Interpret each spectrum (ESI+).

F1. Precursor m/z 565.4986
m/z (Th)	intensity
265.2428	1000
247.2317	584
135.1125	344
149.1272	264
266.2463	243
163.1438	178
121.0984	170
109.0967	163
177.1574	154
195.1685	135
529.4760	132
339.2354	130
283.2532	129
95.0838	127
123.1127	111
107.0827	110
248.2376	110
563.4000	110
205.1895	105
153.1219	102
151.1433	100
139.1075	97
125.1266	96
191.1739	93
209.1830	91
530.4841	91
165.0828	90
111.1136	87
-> Neutral losses: 2 H2O to 529.4760. By mass alone: 149.1272 C6H17N2O2+. Elutes at 12.7 min.

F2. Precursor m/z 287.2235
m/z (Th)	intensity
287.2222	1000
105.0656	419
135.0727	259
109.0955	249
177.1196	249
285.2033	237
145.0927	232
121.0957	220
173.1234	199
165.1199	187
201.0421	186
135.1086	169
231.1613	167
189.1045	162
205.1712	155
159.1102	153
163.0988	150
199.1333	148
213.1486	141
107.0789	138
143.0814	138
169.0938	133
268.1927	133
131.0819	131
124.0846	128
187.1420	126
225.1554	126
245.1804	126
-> Neutral losses: C4H8 to 231.1613. Elutes at 12.0 min.

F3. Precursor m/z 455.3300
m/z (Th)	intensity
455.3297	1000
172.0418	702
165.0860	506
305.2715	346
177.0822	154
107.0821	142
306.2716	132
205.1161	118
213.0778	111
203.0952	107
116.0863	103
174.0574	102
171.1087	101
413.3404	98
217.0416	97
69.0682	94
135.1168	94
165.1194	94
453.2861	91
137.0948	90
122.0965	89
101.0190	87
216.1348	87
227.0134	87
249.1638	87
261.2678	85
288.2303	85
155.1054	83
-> By mass alone: 69.0682 C5H9+. Elutes at 12.8 min.

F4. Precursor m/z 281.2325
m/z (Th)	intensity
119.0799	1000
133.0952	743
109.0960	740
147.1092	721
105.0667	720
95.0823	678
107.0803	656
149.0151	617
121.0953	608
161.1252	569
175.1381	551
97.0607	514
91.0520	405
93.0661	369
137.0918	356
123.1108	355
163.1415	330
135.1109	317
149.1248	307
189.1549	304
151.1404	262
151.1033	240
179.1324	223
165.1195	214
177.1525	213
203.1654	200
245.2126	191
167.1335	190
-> Neutral losses: 2 H2O to 245.2126. Elutes at 11.9 min.

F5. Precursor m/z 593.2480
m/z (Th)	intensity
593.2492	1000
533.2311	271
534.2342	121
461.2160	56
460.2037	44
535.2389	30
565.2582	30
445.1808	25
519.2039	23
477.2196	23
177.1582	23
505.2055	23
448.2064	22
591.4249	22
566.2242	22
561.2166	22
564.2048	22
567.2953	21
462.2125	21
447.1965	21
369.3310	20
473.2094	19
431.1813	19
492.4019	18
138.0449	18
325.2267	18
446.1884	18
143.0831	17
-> Neutral losses: CO to 565.2582, C2H4O2 to 533.2311. Elutes at 12.3 min.

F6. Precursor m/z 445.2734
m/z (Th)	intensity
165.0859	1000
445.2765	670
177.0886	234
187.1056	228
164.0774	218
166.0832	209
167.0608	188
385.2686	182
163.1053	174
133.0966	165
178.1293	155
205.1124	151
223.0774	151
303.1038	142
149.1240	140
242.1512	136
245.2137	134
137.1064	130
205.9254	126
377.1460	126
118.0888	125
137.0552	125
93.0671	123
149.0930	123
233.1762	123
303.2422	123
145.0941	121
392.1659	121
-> Candidate ion formulas, none certain: C22H41N2O5S+, score 0.13. Elutes at 12.8 min.

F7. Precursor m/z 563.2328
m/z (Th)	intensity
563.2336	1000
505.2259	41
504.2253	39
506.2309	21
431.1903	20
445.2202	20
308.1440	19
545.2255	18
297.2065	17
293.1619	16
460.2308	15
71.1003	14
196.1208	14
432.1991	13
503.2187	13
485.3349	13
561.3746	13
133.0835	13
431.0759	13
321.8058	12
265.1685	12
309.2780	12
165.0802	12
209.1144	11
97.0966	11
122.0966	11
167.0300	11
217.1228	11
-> Neutral losses: H2O to 545.2255, C5H8O4 to 431.1903. Candidate ion formulas, none certain: C38H31N2O3+, score 0.48. Elutes at 11.5 min.

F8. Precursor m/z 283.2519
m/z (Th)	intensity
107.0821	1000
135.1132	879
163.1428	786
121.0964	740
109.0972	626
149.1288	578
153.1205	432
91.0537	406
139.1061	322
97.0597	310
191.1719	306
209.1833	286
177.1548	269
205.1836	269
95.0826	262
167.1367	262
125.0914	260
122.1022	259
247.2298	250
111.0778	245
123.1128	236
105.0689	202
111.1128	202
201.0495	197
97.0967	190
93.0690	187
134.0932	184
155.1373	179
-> Neutral losses: 2 H2O to 247.2298. Elutes at 12.5 min.

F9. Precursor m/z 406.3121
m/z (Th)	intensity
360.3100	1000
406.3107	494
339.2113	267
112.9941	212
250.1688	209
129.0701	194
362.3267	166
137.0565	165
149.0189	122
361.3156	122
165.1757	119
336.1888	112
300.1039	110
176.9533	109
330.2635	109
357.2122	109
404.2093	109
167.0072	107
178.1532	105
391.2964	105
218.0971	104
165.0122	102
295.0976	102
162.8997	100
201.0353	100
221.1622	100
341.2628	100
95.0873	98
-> Neutral losses: CH2O2 to 360.3100. By mass alone: 95.0873 C7H11+. Elutes at 12.6 min.

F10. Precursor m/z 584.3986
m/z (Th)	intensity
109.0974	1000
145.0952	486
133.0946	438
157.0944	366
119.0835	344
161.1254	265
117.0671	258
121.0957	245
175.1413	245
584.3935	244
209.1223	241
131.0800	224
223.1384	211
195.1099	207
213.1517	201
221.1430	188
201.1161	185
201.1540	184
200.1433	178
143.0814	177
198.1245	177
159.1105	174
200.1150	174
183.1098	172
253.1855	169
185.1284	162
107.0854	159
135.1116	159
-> By mass alone: 131.0800 C5H11N2O2+, 121.0957 C4H13N2O2+. Elutes at 12.8 min.

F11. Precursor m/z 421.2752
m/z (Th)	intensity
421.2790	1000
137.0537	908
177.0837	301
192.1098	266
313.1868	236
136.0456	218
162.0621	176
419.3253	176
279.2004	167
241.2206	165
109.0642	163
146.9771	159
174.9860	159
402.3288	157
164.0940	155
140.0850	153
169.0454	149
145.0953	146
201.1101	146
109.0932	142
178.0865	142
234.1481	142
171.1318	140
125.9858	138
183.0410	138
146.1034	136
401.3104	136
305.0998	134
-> By mass alone: 145.0953 C6H13N2O2+. Elutes at 12.5 min.

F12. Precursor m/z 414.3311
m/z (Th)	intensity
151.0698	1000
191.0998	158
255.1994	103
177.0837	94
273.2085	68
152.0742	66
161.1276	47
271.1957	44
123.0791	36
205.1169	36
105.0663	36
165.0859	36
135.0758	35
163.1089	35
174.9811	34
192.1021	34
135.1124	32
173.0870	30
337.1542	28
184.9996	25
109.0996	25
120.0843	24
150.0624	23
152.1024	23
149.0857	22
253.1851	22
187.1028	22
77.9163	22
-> Candidate ion formulas, none certain: C22H44N3O4+, score 0.11. Elutes at 12.8 min.

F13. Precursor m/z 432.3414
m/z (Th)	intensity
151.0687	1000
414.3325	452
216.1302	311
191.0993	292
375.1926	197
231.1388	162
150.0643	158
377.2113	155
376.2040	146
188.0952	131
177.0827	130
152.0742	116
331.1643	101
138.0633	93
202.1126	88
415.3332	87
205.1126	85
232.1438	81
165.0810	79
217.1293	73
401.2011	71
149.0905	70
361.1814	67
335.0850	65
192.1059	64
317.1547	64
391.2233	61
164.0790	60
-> Neutral losses: H2O to 414.3325. By mass alone: 149.0905 C5H13N2O3+. Elutes at 12.9 min.

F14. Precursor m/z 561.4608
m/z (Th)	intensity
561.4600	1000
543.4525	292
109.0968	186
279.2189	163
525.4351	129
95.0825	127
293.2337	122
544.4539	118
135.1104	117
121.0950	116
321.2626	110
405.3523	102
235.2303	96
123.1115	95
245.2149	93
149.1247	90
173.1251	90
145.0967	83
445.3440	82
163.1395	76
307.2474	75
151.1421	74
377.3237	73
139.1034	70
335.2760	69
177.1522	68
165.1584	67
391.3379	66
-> Neutral losses: H2O to 543.4525. Elutes at 12.0 min.

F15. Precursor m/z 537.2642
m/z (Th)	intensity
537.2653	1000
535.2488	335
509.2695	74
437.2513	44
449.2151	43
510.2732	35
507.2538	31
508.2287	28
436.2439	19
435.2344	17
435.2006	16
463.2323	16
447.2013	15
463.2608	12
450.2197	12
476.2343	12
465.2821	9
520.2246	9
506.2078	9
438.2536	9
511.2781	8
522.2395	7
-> Neutral losses: CO to 509.2695. Candidate ion formulas, none certain: C35H37O5+, score 0.08. Elutes at 12.5 min.

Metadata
Organism or sample type: Homo sapiens
MS platform: maXis
Study design: MS/MS data were collected from human stool samples in a time course study.
Material: stool
Method: maXis instrument, MS/MS
Study: Human Stool Study from Human Stool
